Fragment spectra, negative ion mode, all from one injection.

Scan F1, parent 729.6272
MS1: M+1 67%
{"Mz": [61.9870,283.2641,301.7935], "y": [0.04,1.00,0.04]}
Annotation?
Tentative formulas, best first: C43H85O8- (50% of fragment height). Retention 211 s. CE 40.

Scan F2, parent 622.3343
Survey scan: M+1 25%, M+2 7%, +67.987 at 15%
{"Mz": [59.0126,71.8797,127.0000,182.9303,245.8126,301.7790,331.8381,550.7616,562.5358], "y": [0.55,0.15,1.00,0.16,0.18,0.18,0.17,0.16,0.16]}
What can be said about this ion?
Ion formula probably C27H54NNaO11P-. Another ion of the same compound would help confirm this. Retention 97 s. CE 40.

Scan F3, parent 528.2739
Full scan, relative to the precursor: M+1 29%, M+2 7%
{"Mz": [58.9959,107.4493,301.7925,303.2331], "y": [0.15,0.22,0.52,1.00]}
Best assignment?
C26H43NO8P-; most likely C26H44NO8P as [M-H]-. No structure assigned. Class: Glycerophospholipids. A better scan would help confirm this. (p = 0.81). Retention 90 s. CE 40.
Ranked candidates for C26H44NO8P [M-H]-: CCCCCC=CCC=CCC=CCC=CCCCC(=O)OC(COC=O)COP(=O)(O)OCCN (in silico) (9%); CCCCCC=CCC=CCC=CCC=CCCCC(=O)OCC(COP(=O)(O)OCCN)OC=O (in silico) (4%); something else (87%)

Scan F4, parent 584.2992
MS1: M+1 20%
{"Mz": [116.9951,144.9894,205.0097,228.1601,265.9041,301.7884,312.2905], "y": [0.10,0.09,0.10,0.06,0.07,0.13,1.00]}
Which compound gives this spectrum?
Tentative formulas, best first: C31H42N3O8- (66% of fragment height). Retention 187 s. CE 40.

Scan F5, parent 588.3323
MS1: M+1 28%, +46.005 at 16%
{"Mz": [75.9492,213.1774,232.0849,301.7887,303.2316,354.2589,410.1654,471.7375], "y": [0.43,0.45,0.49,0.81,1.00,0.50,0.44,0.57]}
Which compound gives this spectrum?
Ion formula probably C29H51NO9P-. Retention 74 s. CE 40.

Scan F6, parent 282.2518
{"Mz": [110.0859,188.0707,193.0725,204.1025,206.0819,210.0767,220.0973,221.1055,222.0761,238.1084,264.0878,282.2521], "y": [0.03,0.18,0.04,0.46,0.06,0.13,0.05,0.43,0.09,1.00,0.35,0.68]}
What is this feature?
Ion formula probably C18H33O2-. The selected precursor is its M+1 isotope peak. The spectrum may be mixed. Retention 30 s. CE 40.

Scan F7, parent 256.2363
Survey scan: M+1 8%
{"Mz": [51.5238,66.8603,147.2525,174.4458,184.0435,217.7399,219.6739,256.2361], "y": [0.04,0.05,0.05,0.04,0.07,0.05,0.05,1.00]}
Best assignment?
Ion formula probably C16H31O2-. The selected precursor is its M+1 isotope peak. Retention 137 s. CE 40.

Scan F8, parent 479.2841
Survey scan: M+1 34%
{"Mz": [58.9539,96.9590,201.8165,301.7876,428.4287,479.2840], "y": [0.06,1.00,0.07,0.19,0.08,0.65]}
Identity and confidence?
Ion formula probably C27H43O5S-. Retention 56 s. CE 40.

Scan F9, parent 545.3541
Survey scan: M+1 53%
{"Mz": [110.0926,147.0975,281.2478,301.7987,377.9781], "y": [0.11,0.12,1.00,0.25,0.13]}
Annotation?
Tentative formulas, best first: C29H55O5P2- (39% of fragment height). Retention 161 s. CE 40.

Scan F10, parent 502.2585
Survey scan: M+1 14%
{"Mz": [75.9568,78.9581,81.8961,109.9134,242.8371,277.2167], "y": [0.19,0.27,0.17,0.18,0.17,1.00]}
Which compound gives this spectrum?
Tentative formulas, best first: C24H41NO8P- (31% of fragment height). Retention 72 s. CE 40.

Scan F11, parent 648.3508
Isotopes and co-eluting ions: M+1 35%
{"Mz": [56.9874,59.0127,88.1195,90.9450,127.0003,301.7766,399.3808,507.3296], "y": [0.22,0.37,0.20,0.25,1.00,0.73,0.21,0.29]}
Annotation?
Ion formula probably C29H56NNaO11P-. Another ion of the same compound would help confirm this. Retention 99 s. CE 40.

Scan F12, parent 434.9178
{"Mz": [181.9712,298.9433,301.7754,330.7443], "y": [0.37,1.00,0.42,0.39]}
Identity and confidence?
Likely inorganic or metal-containing ion. (p = 0.65). Retention 26 s. CE 40.

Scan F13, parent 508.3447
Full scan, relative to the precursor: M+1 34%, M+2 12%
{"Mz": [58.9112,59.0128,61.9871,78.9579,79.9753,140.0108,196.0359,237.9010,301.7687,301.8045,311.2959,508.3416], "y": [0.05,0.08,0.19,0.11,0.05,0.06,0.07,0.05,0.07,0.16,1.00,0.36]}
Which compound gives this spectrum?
Tentative formulas, best first: C32H46NO4- (26% of fragment height). Retention 198 s. CE 40.

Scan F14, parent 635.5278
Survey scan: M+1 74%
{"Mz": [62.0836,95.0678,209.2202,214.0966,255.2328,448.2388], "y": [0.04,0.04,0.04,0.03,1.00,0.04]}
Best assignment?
Ion formula probably C39H71O6-. A better scan would help confirm this. (p = 0.73). Retention 172 s. CE 40.

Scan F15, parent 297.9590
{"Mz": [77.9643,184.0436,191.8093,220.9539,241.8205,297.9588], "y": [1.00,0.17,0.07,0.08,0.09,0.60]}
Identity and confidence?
Likely inorganic or metal-containing ion. (p = 0.65). Retention 32 s. CE 40.

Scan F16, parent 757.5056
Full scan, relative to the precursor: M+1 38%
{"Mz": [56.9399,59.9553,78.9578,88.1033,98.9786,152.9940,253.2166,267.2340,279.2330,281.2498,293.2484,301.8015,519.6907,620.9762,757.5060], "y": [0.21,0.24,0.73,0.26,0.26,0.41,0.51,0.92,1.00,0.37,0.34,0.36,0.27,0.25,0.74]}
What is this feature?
Peaks explained: 293.2484 C19H33O2-, 279.2330 C18H31O2-, 253.2166 C16H29O2-. C41H74O10P-; most likely C41H75O10P as [M-H]-. No structure assigned. Retention 244 s. CE 40.

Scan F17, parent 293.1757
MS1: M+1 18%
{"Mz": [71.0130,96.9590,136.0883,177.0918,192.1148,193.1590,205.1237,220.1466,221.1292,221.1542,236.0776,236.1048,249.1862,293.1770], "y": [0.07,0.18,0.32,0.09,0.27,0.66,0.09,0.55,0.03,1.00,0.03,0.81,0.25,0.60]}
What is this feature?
Neutral losses: CO2 to 249.1862. Retention 170 s. CE 40.

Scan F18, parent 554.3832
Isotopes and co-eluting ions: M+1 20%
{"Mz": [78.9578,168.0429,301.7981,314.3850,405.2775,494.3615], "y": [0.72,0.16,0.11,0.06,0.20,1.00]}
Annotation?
Fragments: 494.3615 C25H53NO6P-, 405.2775 C21H42O5P-, 168.0429 C4H11NO4P-. A weak lead: LPC O-18:0, C26H56NO6P, [M+HCOO]-. (p = 0.60). Retention 172 s. CE 40.

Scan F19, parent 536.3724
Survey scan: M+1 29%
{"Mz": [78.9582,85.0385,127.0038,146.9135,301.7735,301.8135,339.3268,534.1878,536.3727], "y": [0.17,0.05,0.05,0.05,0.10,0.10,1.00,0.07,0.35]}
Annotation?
A weak lead: LPE 22:0, C27H56NO7P, [M-H]-. A better scan would help confirm this. (p = 0.63). Retention 228 s. CE 40.

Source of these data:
Organism or sample type: Homo sapiens; Rickettsia parkeri
Instrument: Thermo Q Exactive HF hybrid Orbitrap
Material: A549 cells
Strain: A549
Treatment: Rickettsia parkeri infection
Time: 4 days
Data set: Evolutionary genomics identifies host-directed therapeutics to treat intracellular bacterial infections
